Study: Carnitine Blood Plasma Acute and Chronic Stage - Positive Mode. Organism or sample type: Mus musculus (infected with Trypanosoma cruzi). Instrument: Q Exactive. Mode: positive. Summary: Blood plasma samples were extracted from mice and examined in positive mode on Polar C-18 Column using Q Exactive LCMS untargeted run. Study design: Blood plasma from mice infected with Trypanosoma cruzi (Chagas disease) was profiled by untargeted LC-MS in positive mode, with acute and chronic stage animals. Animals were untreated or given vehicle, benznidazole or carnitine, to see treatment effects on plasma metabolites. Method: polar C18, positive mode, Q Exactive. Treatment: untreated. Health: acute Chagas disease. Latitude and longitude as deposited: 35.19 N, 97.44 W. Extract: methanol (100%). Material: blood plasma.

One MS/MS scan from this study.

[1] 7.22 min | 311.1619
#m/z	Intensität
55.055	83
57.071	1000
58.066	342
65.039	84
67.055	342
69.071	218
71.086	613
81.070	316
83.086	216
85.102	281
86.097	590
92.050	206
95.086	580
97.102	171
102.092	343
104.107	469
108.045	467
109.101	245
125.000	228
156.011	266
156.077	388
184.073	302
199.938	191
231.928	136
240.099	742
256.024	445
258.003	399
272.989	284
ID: By mass alone: 104.107 C5H14NO+, 95.086 C7H11+, 86.097 C5H12N+, 71.086 C5H11+, 57.071 C4H9+. Commonly read as 104.107 (choline), though other structures fit. No confident formula. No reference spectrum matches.
